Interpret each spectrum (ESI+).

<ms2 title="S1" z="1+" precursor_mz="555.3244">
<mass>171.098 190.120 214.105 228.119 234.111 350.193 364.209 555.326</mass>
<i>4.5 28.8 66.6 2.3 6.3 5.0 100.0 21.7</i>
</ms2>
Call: C26H48N2NaO9+; most likely C26H48N2O9 as [M+Na]+. No structure assigned. Estimated probability 0.84. Eluted at 15.2 min.
Peak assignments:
  m/z 190.120 C10H17NNaO+
  m/z 214.105 C8H17NNaO4+
  m/z 350.193 C17H29NNaO5+
  m/z 364.209 C18H31NNaO5+
  m/z 555.326 C26H48N2NaO9+ precursor

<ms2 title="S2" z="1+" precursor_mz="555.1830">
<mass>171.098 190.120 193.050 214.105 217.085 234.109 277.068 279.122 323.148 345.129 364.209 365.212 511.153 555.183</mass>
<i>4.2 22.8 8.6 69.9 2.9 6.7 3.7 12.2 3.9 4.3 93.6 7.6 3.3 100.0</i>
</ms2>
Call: Ion formula probably C27H32NaO11+. A better scan would help confirm this. Some main peaks are unassigned, so the spectrum may be mixed. Eluted at 14.9 min.

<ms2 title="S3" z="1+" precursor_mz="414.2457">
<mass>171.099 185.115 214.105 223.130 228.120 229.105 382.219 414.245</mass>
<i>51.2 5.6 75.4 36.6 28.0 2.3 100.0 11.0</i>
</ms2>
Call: Candidate ion formulas, none certain: C19H37NNaO7+ (score 0.51, explains 100%). The first would be C19H37NO7 as [M+Na]+. Under C19H37NNaO7+: main product ions: 382.219 C18H33NNaO6+, 228.120 C9H19NNaO4+, 223.130 C11H20NaO3+, 214.105 C8H17NNaO4+, 185.115 C8H18NaO3+, 171.099 C7H16NaO3+. Losses from the precursor: CH4O to 382.219. Eluted at 14.7 min.

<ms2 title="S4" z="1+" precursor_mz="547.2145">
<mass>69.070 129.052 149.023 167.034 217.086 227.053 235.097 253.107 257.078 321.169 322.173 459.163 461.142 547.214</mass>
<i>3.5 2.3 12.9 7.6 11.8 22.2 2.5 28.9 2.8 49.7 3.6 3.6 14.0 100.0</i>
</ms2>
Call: C26H36NaO11+; most likely C26H36O11 as [M+Na]+. No structure assigned. Estimated probability 0.82. Eluted at 15.2 min.
Peak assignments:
  m/z 69.070 C5H9+
  m/z 129.052 C4H10NaO3+
  m/z 149.023 C8H5O3+
  m/z 167.034 C8H7O4+
  m/z 217.086 C13H13O3+
  m/z 227.053 C8H12NaO6+
  m/z 235.097 C13H15O4+
  m/z 253.107 C13H17O5+
  m/z 257.078 C13H14NaO4+
  m/z 321.169 C18H25O5+
  m/z 547.214 C26H36NaO11+ precursor

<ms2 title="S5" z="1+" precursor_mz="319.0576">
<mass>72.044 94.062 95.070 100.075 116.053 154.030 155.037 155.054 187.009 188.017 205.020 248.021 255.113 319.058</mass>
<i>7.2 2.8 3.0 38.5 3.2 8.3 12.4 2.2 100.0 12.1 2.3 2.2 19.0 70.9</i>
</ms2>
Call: C10H20N2NaO2S3+; most likely C10H20N2O2S3 as [M+Na]+. No structure assigned. Estimated probability 0.80. Eluted at 15.0 min.
Peak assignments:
  m/z 72.044 C3H6NO+
  m/z 100.075 C5H10NO+
  m/z 154.030 C5H9NNaOS+
  m/z 188.017 C5H11NNaOS2+
  m/z 255.113 C10H20N2NaO2S+ (loss of S2)
  m/z 319.058 C10H20N2NaO2S3+ precursor
Ranked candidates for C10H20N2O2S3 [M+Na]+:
  0.20 CCN(CC)C(=O)SSSC(=O)N(CC)CC (in silico)
  0.80 not listed

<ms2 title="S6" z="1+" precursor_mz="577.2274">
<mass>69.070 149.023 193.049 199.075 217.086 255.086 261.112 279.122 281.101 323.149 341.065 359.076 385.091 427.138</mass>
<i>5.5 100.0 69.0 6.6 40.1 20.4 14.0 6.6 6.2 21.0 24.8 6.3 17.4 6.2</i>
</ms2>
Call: C29H37O12+; most likely C29H36O12 as [M+H]+. No structure assigned. Estimated probability 0.74. Eluted at 15.0 min.
Peak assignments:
  m/z 69.070 C5H9+
  m/z 149.023 C8H5O3+
  m/z 193.049 C10H9O4+
  m/z 199.075 C13H11O2+
  m/z 217.086 C13H13O3+
  m/z 255.086 C12H15O6+
  m/z 261.112 C15H17O4+
  m/z 279.122 C15H19O5+
  m/z 281.101 C14H17O6+
  m/z 323.149 C17H23O6+
  m/z 341.065 C18H13O7+
  m/z 359.076 C18H15O8+
  m/z 385.091 C20H17O8+
  m/z 427.138 C23H23O8+

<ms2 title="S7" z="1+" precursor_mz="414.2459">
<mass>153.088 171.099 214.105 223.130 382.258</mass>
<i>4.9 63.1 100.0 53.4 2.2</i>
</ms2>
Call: Candidate ion formulas, none certain: C19H37NNaO7+ (score 0.36, explains 95%). Eluted at 15.0 min.

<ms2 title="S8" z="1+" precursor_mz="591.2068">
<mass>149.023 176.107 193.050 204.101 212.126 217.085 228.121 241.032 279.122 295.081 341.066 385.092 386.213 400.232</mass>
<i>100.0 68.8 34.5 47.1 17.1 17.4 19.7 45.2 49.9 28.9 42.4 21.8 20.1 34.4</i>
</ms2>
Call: C29H35O13+; most likely C29H34O13 as [M+H]+. No structure assigned. This ion alone may not settle the call. Estimated probability 0.88. Eluted at 14.8 min.
Peak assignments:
  m/z 149.023 C8H5O3+
  m/z 193.050 C10H9O4+
  m/z 217.085 C13H13O3+
  m/z 279.122 C15H19O5+
  m/z 295.081 C14H15O7+
  m/z 341.066 C18H13O7+
  m/z 385.092 C20H17O8+

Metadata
Mass spectrometer: Q Exactive
Study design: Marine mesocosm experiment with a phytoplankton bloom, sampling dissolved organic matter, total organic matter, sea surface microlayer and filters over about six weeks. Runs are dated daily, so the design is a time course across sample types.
Sample metadata: run type: blank
Study: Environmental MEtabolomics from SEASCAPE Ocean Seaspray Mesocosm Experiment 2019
